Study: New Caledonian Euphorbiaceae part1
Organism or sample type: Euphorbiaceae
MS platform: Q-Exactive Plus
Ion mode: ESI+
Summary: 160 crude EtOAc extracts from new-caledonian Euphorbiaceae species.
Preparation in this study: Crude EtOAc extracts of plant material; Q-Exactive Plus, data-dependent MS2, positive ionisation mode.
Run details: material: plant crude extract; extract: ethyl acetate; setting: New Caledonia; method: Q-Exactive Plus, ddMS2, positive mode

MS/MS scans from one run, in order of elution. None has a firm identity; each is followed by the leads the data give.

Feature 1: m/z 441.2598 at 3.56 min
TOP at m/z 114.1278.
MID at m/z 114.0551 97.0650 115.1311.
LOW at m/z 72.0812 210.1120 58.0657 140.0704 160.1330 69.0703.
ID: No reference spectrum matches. Formula: undetermined. Small ions: 114.1278 C7H16N+, 114.0551 C5H8NO2+, 97.0650 C6H9O+.

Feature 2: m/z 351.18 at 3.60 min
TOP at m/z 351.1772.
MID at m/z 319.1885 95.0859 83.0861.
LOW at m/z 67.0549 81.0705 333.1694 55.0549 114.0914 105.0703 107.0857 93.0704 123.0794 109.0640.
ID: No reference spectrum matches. Formula: undetermined. Small ions: 114.0914 C6H12NO+, 107.0857 C8H11+, 105.0703 C8H9+, 95.0859 C7H11+, 93.0704 C7H9+, 83.0861 C6H11+, 81.0705 C6H9+.

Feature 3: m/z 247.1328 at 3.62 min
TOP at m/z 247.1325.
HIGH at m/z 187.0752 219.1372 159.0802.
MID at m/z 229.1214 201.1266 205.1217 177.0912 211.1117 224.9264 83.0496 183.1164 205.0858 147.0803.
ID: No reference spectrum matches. Formula: undetermined. Small ions: 159.0802 C11H11O+, 83.0496 C5H7O+.

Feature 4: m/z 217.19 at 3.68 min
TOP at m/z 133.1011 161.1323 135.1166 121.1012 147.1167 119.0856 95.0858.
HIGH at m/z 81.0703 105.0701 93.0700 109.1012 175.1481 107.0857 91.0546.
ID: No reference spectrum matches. Formula: undetermined.

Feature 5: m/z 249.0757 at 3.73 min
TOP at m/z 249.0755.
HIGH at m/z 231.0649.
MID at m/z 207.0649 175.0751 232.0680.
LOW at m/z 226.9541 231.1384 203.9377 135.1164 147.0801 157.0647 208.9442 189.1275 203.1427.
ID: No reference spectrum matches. Formula: undetermined. Small ions: 147.0801 C10H11O+.

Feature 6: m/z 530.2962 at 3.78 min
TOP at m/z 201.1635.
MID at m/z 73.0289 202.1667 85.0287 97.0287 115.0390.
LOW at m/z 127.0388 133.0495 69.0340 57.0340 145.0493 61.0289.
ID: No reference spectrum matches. Formula: undetermined. Small ions: 115.0390 C5H7O3+, 97.0287 C5H5O2+, 85.0287 C4H5O2+, 73.0289 C3H5O2+.

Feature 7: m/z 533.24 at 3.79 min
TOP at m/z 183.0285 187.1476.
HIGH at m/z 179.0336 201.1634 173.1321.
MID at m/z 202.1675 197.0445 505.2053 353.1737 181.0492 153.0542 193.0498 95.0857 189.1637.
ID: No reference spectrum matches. Formula: undetermined. Small ions: 173.1321 C13H17+, 95.0857 C7H11+.

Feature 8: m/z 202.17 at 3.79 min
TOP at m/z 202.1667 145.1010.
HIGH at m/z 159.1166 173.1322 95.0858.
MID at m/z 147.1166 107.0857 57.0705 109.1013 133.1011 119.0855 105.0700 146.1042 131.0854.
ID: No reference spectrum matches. Formula: undetermined. Small ions: 173.1322 C13H17+, 159.1166 C12H15+, 147.1166 C11H15+, 145.1010 C11H13+, 131.0854 C10H11+.

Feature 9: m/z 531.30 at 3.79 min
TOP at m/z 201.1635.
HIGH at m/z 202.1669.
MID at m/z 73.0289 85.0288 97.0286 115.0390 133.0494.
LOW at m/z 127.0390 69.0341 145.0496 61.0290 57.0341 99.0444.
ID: Ion C26H44NO10+, likely [M+NH4]+ of C26H40O10; structure open. The selected precursor is its M+1 isotope peak.

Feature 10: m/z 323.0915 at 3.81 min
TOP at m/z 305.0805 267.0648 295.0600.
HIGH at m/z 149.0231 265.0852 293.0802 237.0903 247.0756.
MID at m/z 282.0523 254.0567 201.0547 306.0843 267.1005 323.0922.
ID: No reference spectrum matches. Formula: undetermined. Small ions: 149.0231 C8H5O3+. Commonly read as 149.0231 (phthalate), though other structures fit.

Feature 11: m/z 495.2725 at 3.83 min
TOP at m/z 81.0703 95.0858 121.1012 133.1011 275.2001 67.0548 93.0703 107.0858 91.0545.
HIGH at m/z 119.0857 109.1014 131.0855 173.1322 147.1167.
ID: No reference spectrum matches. Formula: undetermined. Small ions: 173.1322 C13H17+, 147.1167 C11H15+, 131.0855 C10H11+, 119.0857 C9H11+, 109.1014 C8H13+, 107.0858 C8H11+, 95.0858 C7H11+, 93.0703 C7H9+, 91.0545 C7H7+, 81.0703 C6H9+, 67.0548 C5H7+. Commonly read as 91.0545 (benzyl or tropylium), though other structures fit.

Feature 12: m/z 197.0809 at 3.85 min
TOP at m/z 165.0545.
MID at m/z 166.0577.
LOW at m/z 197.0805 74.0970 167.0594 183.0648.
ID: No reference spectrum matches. Formula: undetermined.

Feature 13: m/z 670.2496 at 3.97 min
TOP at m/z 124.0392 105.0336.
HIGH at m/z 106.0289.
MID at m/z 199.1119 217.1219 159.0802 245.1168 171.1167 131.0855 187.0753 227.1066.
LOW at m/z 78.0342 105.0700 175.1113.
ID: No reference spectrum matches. Formula: undetermined. Small ions: 171.1167 C13H15+, 159.0802 C11H11O+, 131.0855 C10H11+, 124.0392 C6H6NO2+.

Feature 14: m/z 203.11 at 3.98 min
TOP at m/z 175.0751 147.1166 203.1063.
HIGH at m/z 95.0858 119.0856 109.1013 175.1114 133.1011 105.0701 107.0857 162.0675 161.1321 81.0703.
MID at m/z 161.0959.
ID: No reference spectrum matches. Formula: undetermined. Small ions: 109.1013 C8H13+, 95.0858 C7H11+, 81.0703 C6H9+.

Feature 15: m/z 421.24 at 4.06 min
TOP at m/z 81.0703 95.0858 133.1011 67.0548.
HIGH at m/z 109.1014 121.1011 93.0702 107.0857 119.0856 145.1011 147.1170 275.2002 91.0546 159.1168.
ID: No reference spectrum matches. Formula: undetermined. Small ions: 159.1168 C12H15+, 147.1170 C11H15+, 145.1011 C11H13+, 119.0856 C9H11+, 109.1014 C8H13+, 107.0857 C8H11+, 95.0858 C7H11+, 93.0702 C7H9+, 91.0546 C7H7+, 81.0703 C6H9+, 67.0548 C5H7+. Commonly read as 91.0546 (benzyl or tropylium), though other structures fit.
